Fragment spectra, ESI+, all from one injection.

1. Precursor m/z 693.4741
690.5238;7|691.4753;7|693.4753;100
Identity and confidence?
Tentative composition C34H70NaO12+. This ion alone may not settle the call. Observed at 374 s.

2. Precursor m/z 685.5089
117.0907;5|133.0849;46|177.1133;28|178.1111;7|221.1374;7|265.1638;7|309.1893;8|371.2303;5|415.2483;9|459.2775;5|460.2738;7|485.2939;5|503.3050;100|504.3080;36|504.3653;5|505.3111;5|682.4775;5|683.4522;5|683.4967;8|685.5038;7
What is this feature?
Likely formula C35H72O12 ([M+H]+, ion C35H73O12+). Class: Organooxygen compounds. Confidence 0.85. Observed at 415 s.
Possible structures for C35H72O12 [M+H]+ (probability): CCCCCCCCCCCCCOCCOCCOCCOCCOCCOCCOCCOCCOCCOCCOCCO, p=0.13; CCCCCCCCCCCC(C)OCCOCCOCCOCCOCCOCCOCCOCCOCCOCCOCCO (in silico), p=0.08; something else, p=0.79
Peak assignments: 117.0907 C6H13O2+; 133.0849 C6H13O3+; 221.1374 C10H21O5+; 265.1638 C12H25O6+; 309.1893 C14H29O7+; 459.2775 C20H43O11+; 485.2939 C22H45O11+; 503.3050 C22H47O12+

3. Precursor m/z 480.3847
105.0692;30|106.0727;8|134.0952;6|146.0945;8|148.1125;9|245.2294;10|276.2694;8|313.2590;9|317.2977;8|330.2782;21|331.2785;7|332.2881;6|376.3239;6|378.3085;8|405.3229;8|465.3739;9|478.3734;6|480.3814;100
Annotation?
Small ions: 148.1125 C10H14N+, 105.0692 C8H9+. Observed at 410 s.

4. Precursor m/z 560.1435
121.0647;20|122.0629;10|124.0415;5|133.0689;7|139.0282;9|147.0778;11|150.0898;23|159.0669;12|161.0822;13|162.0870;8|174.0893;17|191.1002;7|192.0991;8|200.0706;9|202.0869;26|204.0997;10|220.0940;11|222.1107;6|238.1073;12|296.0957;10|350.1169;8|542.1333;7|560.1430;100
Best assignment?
Precursor loses H2O to 542.1333. Observed at 205 s.

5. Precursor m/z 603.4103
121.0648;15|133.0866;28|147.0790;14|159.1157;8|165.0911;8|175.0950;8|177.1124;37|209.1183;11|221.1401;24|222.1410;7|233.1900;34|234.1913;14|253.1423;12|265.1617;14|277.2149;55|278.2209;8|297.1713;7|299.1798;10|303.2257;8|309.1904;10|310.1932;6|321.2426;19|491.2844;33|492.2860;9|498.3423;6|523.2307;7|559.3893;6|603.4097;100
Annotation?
Small ions: 133.0866 C6H13O3+. Commonly read as 133.0866 (polyethylene glycol unit), though other structures fit. Observed at 325 s.

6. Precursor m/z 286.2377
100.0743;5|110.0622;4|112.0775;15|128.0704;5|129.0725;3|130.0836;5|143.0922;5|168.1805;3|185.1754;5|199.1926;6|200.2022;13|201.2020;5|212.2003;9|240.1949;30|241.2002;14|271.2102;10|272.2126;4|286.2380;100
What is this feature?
Tentative composition C16H32NO3+. This scan alone may not settle the call. Observed at 184 s.

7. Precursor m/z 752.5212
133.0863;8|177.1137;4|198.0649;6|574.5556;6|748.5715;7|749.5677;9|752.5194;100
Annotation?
Tentative composition C40H76NNaO8P+. Confidence 0.55. Observed at 411 s.

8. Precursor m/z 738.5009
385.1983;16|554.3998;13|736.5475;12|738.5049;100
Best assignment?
Tentative composition C39H74NNaO8P+. This scan alone may not settle the call. Observed at 374 s.

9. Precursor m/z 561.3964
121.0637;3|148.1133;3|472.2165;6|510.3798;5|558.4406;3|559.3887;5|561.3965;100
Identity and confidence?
Composition C28H58NaO9+; not identified further. This ion alone may not settle the call. Observed at 381 s.

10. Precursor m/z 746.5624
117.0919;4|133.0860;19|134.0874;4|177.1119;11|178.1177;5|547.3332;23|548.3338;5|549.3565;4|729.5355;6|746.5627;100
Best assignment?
Likely formula C37H76O13 ([M+NH4]+, ion C37H80NO13+). Class: Organooxygen compounds. Confidence 0.73. Observed at 411 s.
Possible structures for C37H76O13 [M+NH4]+ (probability): CCCCCCCCCCCCCOCCOCCOCCOCCOCCOCCOCCOCCOCCOCCOCCOCCO, p=0.09; CCCCCCCCCCCC(C)OCCOCCOCCOCCOCCOCCOCCOCCOCCOCCOCCOCCO (in silico), p=0.06; something else, p=0.85
Peak assignments: 117.0919 C6H13O2+; 133.0860 C6H13O3+; 177.1119 C8H17O4+; 547.3332 C24H51O13+; 729.5355 C37H77O13+; 746.5627 C37H80NO13+ precursor

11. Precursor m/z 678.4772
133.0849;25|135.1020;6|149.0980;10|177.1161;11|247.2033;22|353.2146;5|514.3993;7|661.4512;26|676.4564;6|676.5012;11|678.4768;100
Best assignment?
Tentatively CCCCCCCCCc1ccc(OCCOCCOCCOCCOCCOCCOCCOCCOCCOCCO)cc1 (C35H64O11, [M+NH4]+). Confidence 0.60. Observed at 369 s.
Possible structures for C35H64O11 [M+NH4]+ (probability): CCCCCCCCCc1ccc(OCCOCCOCCOCCOCCOCCOCCOCCOCCOCCO)cc1, p=0.60; something else, p=0.40
Peak assignments: 133.0849 C6H13O3+; 135.1020 C6H15O3+; 353.2146 C16H33O8+; 514.3993 C33H54O4+•; 661.4512 C35H65O11+; 678.4768 C35H68NO11+ precursor

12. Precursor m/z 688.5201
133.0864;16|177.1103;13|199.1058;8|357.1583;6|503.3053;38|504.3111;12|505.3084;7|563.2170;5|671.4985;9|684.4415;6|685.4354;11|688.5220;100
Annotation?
Tentative composition C34H74NO12+. Observed at 376 s.

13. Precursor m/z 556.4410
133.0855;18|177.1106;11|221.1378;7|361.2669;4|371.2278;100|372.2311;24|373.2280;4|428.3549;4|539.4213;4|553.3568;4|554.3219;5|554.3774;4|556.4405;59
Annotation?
Tentative composition C28H62NO9+. This spectrum alone may not be enough to confirm it. Confidence 0.77. Observed at 381 s.
Possible structures for C28H58O9 [M+NH4]+ (probability): Octaethylene glycol monododecyl ether, CCCCCCCCCCCCOCCOCCOCCOCCOCCOCCOCCOCCO, p=0.47; something else, p=0.53
Peak assignments: 133.0855 C6H13O3+; 221.1378 C10H21O5+; 371.2278 C16H35O9+; 556.4405 C28H62NO9+ precursor

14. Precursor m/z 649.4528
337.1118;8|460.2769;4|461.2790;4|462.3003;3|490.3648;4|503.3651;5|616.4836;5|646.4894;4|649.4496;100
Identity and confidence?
Tentative composition C32H66NaO11+. This ion alone may not settle the call. Observed at 376 s.

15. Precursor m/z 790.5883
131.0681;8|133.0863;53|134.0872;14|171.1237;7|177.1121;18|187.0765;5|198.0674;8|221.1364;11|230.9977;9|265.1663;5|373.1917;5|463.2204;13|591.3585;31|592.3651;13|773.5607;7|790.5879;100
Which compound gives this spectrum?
Precursor loses NH3 to 773.5607. Small ions: 133.0863 C6H13O3+. Commonly read as 133.0863 (polyethylene glycol unit), though other structures fit. Observed at 409 s.

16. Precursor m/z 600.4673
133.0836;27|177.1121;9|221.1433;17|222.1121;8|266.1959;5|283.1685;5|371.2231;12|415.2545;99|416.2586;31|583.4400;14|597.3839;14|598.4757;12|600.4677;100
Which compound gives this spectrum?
Composition C30H66NO10+; not identified further. This scan alone may not settle the call. Observed at 380 s.

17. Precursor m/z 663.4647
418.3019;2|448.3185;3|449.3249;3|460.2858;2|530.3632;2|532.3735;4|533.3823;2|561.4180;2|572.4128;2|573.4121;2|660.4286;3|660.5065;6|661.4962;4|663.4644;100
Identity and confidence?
Composition C33H68NaO11+; not identified further. This ion alone may not settle the call. Observed at 415 s.

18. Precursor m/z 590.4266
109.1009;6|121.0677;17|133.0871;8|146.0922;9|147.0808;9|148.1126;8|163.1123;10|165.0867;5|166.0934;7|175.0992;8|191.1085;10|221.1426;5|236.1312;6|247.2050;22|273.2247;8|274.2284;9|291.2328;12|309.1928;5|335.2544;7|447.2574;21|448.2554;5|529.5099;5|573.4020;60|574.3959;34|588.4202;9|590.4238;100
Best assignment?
Tentative composition C31H60NO9+. This scan alone may not settle the call. Confidence 0.77. Observed at 376 s.
Peak assignments: 109.1009 C8H13+; 147.0808 C10H11O+; 163.1123 C11H15O+; 175.0992 C11H13NO+•; 247.2050 C17H27O+; 274.2284 C19H30O+•; 291.2328 C19H31O2+; 447.2574 C22H39O9+; 448.2554 C21H38NO9+; 573.4020 C31H57O9+; 574.3959 C30H56NO9+

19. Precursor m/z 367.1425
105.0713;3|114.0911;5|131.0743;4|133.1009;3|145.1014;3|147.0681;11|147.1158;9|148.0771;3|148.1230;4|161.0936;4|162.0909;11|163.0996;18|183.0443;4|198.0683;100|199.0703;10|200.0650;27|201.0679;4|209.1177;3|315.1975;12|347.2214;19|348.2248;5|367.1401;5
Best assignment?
Tentative composition C18H24ClN2O4+. Confidence 0.51. Observed at 195 s.
Peak assignments: 114.0911 C6H12NO+; 147.0681 C6H12ClN2+; 147.1158 C11H15+; 162.0909 C10H12NO+; 163.0996 C7H16ClN2+; 198.0683 C10H13ClNO+; 367.1401 C18H24ClN2O4+ precursor

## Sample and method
Organism: Cyanobacteria
MS platform: maXis
Title: Cyanobacteria Plate 32 33 34
Keywords: cyanobacterial extracts
